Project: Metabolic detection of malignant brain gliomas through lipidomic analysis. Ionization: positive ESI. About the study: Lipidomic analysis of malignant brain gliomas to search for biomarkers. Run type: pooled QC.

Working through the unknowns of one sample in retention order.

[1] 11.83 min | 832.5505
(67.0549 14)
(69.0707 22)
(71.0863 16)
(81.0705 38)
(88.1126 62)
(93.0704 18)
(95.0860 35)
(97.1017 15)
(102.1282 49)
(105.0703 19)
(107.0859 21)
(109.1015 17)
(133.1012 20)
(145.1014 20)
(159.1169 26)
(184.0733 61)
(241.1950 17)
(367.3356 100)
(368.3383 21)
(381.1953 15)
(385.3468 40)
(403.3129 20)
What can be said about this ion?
Small ions: 159.1169 C12H15+, 145.1014 C11H13+, 133.1012 C10H13+, 109.1015 C8H13+, 107.0859 C8H11+, 105.0703 C8H9+, 102.1282 C6H16N+, 97.1017 C7H13+, 95.0860 C7H11+, 93.0704 C7H9+, 88.1126 C5H14N+, 81.0705 C6H9+, 71.0863 C5H11+, 69.0707 C5H9+, 67.0549 C5H7+.

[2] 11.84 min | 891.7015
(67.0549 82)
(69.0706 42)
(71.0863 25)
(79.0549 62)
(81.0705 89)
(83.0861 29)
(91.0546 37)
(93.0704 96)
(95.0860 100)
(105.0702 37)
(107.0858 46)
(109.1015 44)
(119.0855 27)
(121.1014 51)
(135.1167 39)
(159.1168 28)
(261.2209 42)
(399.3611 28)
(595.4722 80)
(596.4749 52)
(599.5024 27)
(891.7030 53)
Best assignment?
Best ion formula, uncertain: C55H96NaO7+.
Peak assignments: 67.0549 C5H7+; 69.0706 C5H9+; 71.0863 C5H11+; 79.0549 C6H7+; 81.0705 C6H9+; 83.0861 C6H11+; 91.0546 C7H7+; 93.0704 C7H9+; 95.0860 C7H11+; 105.0702 C8H9+; 107.0858 C8H11+; 109.1015 C8H13+; 119.0855 C9H11+; 121.1014 C9H13+; 135.1167 C10H15+; 159.1168 C12H15+; 891.7030 C55H96NaO7+ precursor

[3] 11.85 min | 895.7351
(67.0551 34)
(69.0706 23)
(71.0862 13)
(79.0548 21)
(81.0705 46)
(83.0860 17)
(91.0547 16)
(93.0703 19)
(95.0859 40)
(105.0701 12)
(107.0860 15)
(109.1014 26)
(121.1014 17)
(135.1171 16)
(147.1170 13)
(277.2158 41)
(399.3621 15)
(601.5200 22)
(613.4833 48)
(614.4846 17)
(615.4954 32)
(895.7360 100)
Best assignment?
Best ion formula, uncertain: C55H100NaO7+.
Peak assignments: 67.0551 C5H7+; 69.0706 C5H9+; 71.0862 C5H11+; 79.0548 C6H7+; 81.0705 C6H9+; 83.0860 C6H11+; 91.0547 C7H7+; 93.0703 C7H9+; 95.0859 C7H11+; 105.0701 C8H9+; 107.0860 C8H11+; 109.1014 C8H13+; 121.1014 C9H13+; 135.1171 C10H15+; 147.1170 C11H15+; 615.4954 C37H68NaO5+; 895.7360 C55H100NaO7+ precursor
